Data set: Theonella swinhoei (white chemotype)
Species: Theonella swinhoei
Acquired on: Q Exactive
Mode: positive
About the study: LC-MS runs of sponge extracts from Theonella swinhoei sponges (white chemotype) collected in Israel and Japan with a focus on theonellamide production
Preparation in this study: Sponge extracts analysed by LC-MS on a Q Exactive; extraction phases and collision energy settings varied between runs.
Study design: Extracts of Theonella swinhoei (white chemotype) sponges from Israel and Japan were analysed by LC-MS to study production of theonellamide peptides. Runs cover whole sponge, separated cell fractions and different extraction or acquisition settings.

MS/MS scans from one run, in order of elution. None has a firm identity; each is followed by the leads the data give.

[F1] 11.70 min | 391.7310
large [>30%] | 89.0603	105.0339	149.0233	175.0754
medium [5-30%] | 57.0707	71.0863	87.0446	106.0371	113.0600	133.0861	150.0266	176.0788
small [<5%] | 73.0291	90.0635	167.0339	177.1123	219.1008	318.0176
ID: By mass alone: 113.0600 C6H9O2+, 89.0603 C4H9O2+, 87.0446 C4H7O2+, 71.0863 C5H11+, 57.0707 C4H9+.

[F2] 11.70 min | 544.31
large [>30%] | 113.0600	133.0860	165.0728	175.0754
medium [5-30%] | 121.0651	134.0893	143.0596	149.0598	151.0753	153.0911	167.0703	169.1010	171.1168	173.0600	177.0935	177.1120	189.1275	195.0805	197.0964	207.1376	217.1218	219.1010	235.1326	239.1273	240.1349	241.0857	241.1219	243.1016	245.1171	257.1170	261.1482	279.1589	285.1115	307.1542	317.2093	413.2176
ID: By mass alone: 121.0651 C8H9O+, 113.0600 C6H9O2+.

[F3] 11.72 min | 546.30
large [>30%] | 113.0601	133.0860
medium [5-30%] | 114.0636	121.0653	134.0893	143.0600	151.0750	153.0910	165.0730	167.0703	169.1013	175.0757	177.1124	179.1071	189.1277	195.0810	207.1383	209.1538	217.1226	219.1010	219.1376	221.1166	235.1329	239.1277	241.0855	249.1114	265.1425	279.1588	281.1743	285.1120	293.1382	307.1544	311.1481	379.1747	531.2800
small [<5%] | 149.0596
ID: By mass alone: 121.0653 C8H9O+, 113.0601 C6H9O2+.

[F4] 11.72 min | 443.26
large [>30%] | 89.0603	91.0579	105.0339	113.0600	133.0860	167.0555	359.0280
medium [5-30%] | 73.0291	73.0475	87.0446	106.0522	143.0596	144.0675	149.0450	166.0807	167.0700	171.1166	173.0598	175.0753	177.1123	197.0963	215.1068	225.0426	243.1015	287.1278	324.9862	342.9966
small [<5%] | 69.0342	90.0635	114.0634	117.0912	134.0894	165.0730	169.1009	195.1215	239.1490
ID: By mass alone: 113.0600 C6H9O2+, 89.0603 C4H9O2+, 87.0446 C4H7O2+, 73.0291 C3H5O2+.

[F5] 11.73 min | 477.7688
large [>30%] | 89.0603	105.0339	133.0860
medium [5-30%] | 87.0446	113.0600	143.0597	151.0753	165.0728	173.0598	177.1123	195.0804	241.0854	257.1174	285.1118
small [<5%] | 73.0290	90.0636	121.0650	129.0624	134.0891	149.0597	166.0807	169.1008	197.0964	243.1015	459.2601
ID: By mass alone: 113.0600 C6H9O2+, 89.0603 C4H9O2+, 87.0446 C4H7O2+.

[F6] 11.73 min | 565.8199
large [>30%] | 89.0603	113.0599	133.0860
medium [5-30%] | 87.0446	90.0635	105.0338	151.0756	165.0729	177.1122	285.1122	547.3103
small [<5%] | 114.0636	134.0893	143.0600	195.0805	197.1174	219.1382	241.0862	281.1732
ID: By mass alone: 113.0599 C6H9O2+, 89.0603 C4H9O2+, 87.0446 C4H7O2+.

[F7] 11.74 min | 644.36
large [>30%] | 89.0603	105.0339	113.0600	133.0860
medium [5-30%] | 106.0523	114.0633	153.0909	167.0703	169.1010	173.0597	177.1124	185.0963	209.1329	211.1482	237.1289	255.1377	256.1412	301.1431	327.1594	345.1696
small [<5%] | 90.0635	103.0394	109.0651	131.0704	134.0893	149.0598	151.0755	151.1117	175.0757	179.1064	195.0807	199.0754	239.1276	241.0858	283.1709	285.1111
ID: By mass alone: 113.0600 C6H9O2+, 89.0603 C4H9O2+.

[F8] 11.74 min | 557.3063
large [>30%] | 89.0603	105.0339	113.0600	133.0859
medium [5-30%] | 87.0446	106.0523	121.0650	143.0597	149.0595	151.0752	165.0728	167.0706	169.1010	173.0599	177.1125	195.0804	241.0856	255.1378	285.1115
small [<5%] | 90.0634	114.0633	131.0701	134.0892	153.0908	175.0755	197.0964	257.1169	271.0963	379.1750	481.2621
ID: By mass alone: 121.0650 C8H9O+, 113.0600 C6H9O2+, 89.0603 C4H9O2+, 87.0446 C4H7O2+.

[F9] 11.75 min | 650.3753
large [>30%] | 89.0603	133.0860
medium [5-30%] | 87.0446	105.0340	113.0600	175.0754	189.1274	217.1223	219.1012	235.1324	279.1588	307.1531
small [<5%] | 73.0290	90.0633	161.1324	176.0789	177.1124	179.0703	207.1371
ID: By mass alone: 113.0600 C6H9O2+, 89.0603 C4H9O2+, 87.0446 C4H7O2+.

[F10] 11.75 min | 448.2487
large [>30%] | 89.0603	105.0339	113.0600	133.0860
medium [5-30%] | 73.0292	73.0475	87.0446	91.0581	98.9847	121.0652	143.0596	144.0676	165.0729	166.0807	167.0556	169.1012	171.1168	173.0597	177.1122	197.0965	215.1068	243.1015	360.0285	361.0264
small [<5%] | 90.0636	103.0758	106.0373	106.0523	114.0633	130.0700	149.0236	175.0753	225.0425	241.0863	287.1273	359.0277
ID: By mass alone: 121.0652 C8H9O+, 113.0600 C6H9O2+, 89.0603 C4H9O2+, 87.0446 C4H7O2+, 73.0292 C3H5O2+.

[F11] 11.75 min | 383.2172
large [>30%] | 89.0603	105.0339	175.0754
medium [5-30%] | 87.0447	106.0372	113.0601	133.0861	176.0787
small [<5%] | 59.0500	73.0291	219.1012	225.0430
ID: By mass alone: 113.0601 C6H9O2+, 89.0603 C4H9O2+, 87.0447 C4H7O2+.

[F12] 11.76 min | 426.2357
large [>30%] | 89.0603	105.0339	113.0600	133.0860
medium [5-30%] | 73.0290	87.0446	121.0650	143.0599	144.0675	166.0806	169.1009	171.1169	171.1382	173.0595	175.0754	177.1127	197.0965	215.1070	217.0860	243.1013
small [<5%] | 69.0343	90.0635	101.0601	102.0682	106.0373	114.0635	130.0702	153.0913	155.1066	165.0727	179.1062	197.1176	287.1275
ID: By mass alone: 121.0650 C8H9O+, 113.0600 C6H9O2+, 89.0603 C4H9O2+, 87.0446 C4H7O2+, 73.0290 C3H5O2+.

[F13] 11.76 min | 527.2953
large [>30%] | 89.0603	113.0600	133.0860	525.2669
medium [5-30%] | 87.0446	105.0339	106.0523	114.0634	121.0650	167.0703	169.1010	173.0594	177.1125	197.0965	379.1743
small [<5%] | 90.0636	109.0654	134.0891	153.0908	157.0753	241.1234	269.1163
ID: By mass alone: 121.0650 C8H9O+, 113.0600 C6H9O2+, 89.0603 C4H9O2+, 87.0446 C4H7O2+.

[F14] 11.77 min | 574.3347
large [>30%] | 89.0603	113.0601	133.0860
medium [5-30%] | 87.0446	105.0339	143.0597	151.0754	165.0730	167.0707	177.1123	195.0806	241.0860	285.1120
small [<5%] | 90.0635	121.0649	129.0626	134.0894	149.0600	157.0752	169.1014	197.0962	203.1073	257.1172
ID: By mass alone: 113.0601 C6H9O2+, 89.0603 C4H9O2+, 87.0446 C4H7O2+.

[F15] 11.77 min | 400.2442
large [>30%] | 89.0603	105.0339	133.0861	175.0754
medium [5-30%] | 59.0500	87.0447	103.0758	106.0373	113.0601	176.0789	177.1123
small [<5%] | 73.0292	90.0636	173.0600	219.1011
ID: By mass alone: 113.0601 C6H9O2+, 103.0758 C5H11O2+, 89.0603 C4H9O2+, 87.0447 C4H7O2+, 59.0500 C3H7O+.

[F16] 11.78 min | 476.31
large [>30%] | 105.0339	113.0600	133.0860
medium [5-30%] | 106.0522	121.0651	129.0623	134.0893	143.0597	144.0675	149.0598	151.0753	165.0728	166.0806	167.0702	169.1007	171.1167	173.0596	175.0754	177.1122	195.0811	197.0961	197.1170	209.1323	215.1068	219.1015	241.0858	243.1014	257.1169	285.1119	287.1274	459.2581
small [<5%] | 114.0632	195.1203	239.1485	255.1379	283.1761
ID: By mass alone: 121.0651 C8H9O+, 113.0600 C6H9O2+.
